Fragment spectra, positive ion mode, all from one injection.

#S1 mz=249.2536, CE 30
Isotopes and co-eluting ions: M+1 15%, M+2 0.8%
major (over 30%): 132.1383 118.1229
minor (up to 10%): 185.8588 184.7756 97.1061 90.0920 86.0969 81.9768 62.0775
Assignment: No confident match or formula. Retention 4.2 min.

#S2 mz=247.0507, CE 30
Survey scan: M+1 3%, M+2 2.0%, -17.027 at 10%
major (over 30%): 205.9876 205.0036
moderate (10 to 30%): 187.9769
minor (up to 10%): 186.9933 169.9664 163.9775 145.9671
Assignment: Reads as inorganic or metal-containing ion. Retention 4.2 min.

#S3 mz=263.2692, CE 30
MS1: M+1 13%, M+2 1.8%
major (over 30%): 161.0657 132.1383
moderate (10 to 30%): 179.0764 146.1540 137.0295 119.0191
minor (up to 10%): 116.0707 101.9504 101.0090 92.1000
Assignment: Tentative composition C14H35N2O2+. Retention 4.2 min.
Peak assignments: 132.1383 = C7H18NO+ | 146.1540 = C8H20NO+

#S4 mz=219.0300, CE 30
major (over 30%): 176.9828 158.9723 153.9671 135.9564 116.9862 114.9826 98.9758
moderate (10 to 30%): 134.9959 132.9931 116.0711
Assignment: Reads as inorganic or metal-containing ion. The spectrum may be mixed. Retention 4.2 min.

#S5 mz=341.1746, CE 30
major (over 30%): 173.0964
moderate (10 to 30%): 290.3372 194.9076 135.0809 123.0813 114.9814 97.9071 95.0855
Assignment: [M+H]+ of C21H24O4; best candidate, uncertain: Bisphenol A diglycidyl ether, CC(C)(c1ccc(OCC2CO2)cc1)c1ccc(OCC2CO2)cc1. The spectrum may be mixed. Retention 4.2 min.
Peak assignments: 95.0855 = C7H11+ | 123.0813 = C8H11O+ | 135.0809 = C9H11O+ | 173.0964 = C12H13O+
Chance of each structure: Bisphenol A diglycidyl ether, CC(C)(c1ccc(OCC2CO2)cc1)c1ccc(OCC2CO2)cc1 as [M+H]+ 0.66 | C#CCOc1ccc(C(C)(C)c2ccc(OCC(O)CO)cc2)cc1 as [M+H]+ 0.06 | Bisphenol A (2,3-dihydroxypropyl) glycidyl ether, CC(C)(c1ccc(OCC(O)CO)cc1)c1ccc(OCC2CO2)cc1 as [M+H-H2O]+ 0.04 | not listed 0.24

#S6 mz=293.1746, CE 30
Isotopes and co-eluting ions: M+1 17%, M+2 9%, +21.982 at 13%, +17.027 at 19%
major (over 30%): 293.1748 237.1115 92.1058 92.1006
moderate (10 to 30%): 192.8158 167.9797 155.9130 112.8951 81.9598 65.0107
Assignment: Tentative composition C17H25O4+. This scan alone may not settle the call. Much of the strong signal is not assigned to this ion. Retention 4.2 min.

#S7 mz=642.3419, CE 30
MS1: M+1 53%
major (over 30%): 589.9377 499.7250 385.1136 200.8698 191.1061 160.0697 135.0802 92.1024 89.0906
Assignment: Tentative composition C39H48NO7+. Much of the strong signal is not assigned to this ion. Retention 4.2 min.

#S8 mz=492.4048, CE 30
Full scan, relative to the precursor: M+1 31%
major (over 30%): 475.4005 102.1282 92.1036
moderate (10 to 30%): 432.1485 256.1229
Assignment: Tentative composition C30H54NO4+. This scan alone may not settle the call. Retention 4.2 min.

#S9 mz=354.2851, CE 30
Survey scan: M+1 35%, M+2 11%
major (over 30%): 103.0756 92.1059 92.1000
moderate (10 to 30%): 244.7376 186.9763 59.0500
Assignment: Tentative composition C17H40NO6+. This scan alone may not settle the call. Retention 4.2 min.
Peak assignments: 59.0500 = C3H7O+ | 103.0756 = C5H11O2+

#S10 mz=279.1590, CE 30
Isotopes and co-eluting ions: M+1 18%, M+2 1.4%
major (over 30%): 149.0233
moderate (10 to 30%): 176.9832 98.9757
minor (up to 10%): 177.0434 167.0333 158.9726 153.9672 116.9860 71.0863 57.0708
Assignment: [M+H]+ of C16H22O4; best candidate, uncertain: MEHP, CCCCC(CC)COC(=O)c1ccccc1C(=O)O. Retention 4.3 min.
Peak assignments: 57.0708 = C4H9+ | 71.0863 = C5H11+ | 149.0233 = C8H5O3+
Chance of each structure for C16H22O4 [M+H]+: MEHP, CCCCC(CC)COC(=O)c1ccccc1C(=O)O 0.55 | Dibutyl phthalate, CCCCOC(=O)c1ccccc1C(=O)OCCCC 0.08 | Octyl hydrogen phthalate, CCCCCCCCOC(=O)c1ccccc1C(=O)O 0.06 | Diisobutyl phthalate, CC(C)COC(=O)c1ccccc1C(=O)OCC(C)C 0.04 | not listed 0.27

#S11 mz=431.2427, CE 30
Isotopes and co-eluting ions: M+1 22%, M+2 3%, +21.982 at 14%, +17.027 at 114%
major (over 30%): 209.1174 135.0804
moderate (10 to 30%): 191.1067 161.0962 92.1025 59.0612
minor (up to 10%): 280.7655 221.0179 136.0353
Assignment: C25H35O6+; most likely C25H34O6 as [M+H]+. No structure assigned. Retention 4.3 min.
Peak assignments: 135.0804 = C9H11O+ | 161.0962 = C11H13O+ | 191.1067 = C12H15O2+ | 209.1174 = C12H17O3+

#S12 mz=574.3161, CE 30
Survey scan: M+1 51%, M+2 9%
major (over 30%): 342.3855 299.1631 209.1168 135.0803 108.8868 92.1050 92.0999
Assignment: Tentative composition C35H44NO6+. This scan alone may not settle the call. Retention 4.3 min.

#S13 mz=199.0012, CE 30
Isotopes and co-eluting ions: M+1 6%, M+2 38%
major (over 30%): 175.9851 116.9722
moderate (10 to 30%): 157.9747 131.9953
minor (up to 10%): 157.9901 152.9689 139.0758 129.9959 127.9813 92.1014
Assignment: Reads as inorganic or metal-containing ion. Retention 4.3 min.

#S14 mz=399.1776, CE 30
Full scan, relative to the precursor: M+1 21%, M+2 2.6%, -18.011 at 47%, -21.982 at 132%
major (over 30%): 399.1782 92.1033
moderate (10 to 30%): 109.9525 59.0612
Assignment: Tentative composition C21H28NaO6+. This ion alone may not settle the call. Retention 4.3 min.

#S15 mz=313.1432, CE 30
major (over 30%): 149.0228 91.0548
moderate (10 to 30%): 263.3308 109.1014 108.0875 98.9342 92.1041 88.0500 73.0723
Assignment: The ion is C19H21O4+. This scan alone may not settle the call. The spectrum may be mixed. Retention 4.3 min.

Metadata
Species: Homo sapiens
Instrument: Thermo Q Exactive Orbitrap
Extract: MeOH:MeCN:H2O (5:3:2)
Method: lipidomics, positive mode
Material: cultured CD34+-derived reticulocytes
Title: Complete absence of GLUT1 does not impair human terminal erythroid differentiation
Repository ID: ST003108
